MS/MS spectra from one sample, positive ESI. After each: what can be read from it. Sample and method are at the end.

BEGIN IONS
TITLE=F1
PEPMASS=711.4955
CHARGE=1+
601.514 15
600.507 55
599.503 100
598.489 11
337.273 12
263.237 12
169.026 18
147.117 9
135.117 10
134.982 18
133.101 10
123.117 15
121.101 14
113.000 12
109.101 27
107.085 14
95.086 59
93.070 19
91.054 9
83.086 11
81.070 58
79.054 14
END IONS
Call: [M+H]+ of C40H71O8P; a weak lead is CCCCCC=CCC=CCCCCCCCC(=O)OCC(COP(=O)(O)OC)OC(=O)CCCCCCCC=CCC=CCCCCC or something close to it. Class: Glycerophospholipids. RT = 5.2 min.
Ranked candidates for C40H71O8P [M+H]+: CCCCCC=CCC=CCCCCCCCC(=O)OCC(COP(=O)(O)OC)OC(=O)CCCCCCCC=CCC=CCCCCC, p=56%; none of these, p=44%
Fragment ions: 79.054 C6H7+; 81.070 C6H9+; 83.086 C6H11+; 91.054 C7H7+; 93.070 C7H9+; 95.086 C7H11+; 107.085 C8H11+; 109.101 C8H13+; 113.000 CH6O4P+; 121.101 C9H13+; 123.117 C9H15+; 133.101 C10H13+; 135.117 C10H15+; 147.117 C11H15+; 169.026 C4H10O5P+; 263.237 C18H31O+; 337.273 C21H37O3+; 599.503 C39H67O4+

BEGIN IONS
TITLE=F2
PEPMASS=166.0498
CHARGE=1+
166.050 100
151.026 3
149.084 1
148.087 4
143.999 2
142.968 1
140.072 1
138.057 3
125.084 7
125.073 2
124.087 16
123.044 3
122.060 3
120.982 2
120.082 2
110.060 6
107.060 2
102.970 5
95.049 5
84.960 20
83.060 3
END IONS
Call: The ion is C8H8NO3+. This scan alone may not settle the call. RT = 5.2 min

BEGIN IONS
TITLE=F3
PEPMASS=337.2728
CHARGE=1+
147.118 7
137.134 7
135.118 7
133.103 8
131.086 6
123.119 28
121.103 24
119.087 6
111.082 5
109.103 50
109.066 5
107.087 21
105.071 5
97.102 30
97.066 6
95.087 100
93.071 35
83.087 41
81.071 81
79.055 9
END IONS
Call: Small ions: 131.086 C10H11+, 105.071 C8H9+, 79.055 C6H7+. No formula scored well. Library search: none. RT = 5.3 min

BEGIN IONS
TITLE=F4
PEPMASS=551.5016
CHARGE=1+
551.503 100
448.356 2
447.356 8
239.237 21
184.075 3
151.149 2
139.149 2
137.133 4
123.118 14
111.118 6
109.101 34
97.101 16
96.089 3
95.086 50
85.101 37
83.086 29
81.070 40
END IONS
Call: The ion is C35H67O4+. RT = 5.2 min.
Fragment ions: 81.070 C6H9+; 83.086 C6H11+; 85.101 C6H13+; 95.086 C7H11+; 97.101 C7H13+; 109.101 C8H13+; 137.133 C10H17+; 139.149 C10H19+; 151.149 C11H19+; 239.237 C16H31O+; 551.503 C35H67O4+ (precursor)

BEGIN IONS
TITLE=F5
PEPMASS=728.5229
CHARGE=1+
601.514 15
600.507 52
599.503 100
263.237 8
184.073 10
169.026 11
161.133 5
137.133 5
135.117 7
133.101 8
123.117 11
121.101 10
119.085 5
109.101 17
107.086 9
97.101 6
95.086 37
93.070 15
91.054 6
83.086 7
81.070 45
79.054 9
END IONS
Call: [M+NH4]+ of C40H71O8P; probably CCCCCC=CCC=CCCCCCCCC(=O)OCC(COP(=O)(O)OC)OC(=O)CCCCCCCC=CCC=CCCCCC or a near isomer. RT = 5.2 min.
Ranked candidates for C40H71O8P [M+NH4]+: CCCCCC=CCC=CCCCCCCCC(=O)OCC(COP(=O)(O)OC)OC(=O)CCCCCCCC=CCC=CCCCCC, p=72%; CCC=CCC=CCC=CCCCCCCCCCC(=O)OC(COC(=O)CCCCCCCC=CCCCCCC)COP(=O)(O)OC, p=3%; none of these, p=25%
Fragment ions: 79.054 C6H7+; 81.070 C6H9+; 83.086 C6H11+; 91.054 C7H7+; 93.070 C7H9+; 95.086 C7H11+; 97.101 C7H13+; 107.086 C8H11+; 109.101 C8H13+; 119.085 C9H11+; 121.101 C9H13+; 123.117 C9H15+; 133.101 C10H13+; 135.117 C10H15+; 137.133 C10H17+; 161.133 C12H17+; 169.026 C4H10O5P+; 184.073 C5H15NO4P+; 263.237 C18H31O+; 599.503 C39H67O4+

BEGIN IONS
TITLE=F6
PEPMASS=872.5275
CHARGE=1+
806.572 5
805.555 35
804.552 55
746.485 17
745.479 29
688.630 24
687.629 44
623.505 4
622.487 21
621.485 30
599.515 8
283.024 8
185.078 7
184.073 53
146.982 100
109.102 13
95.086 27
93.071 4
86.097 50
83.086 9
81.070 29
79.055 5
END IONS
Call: Tentative composition C43H80NNaO13P+. This ion alone may not settle the call. RT = 5.2 min.
Fragment ions: 79.055 C6H7+; 81.070 C6H9+; 83.086 C6H11+; 86.097 C5H12N+; 93.071 C7H9+; 95.086 C7H11+; 146.982 C2H5NaO4P+

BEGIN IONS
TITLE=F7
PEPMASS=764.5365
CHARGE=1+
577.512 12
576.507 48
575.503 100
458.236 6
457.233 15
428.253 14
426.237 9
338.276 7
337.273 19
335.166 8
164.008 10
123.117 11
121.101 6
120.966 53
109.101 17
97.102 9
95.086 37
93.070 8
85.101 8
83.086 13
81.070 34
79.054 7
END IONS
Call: Small ions: 123.117 C9H15+, 121.101 C9H13+, 109.101 C8H13+, 97.102 C7H13+, 95.086 C7H11+, 93.070 C7H9+, 85.101 C6H13+, 83.086 C6H11+, 81.070 C6H9+, 79.054 C6H7+. No formula scored well. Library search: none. RT = 5.2 min

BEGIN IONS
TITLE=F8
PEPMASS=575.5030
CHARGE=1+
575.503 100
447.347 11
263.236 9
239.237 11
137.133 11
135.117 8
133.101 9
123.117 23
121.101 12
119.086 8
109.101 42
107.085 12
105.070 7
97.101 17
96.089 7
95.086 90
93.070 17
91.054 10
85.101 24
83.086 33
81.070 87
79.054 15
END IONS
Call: Candidate ion formulas, none certain: C37H67O4+ (score 0.87, explains 97%). Assuming C37H67O4+: main product ions: 447.347 C28H47O4+, 263.236 C18H31O+, 239.237 C16H31O+, 137.133 C10H17+, 135.117 C10H15+, 133.101 C10H13+, 123.117 C9H15+, 121.101 C9H13+, 119.086 C9H11+, 109.101 C8H13+, 107.085 C8H11+, 105.070 C8H9+, 97.101 C7H13+, 95.086 C7H11+, 93.070 C7H9+, 91.054 C7H7+, 85.101 C6H13+, 83.086 C6H11+, 81.070 C6H9+, 79.054 C6H7+. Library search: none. RT = 5.2 min

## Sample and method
Organism: Zea mays with Bacillus subtilis
Instrument: Q-Exactive
Preparation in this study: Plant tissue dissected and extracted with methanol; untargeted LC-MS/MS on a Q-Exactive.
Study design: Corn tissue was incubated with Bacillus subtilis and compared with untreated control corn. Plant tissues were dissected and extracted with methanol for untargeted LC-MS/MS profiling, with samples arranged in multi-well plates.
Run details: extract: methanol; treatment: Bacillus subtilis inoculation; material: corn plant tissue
Data set: Corn-Bacillus Interaction V
Keywords: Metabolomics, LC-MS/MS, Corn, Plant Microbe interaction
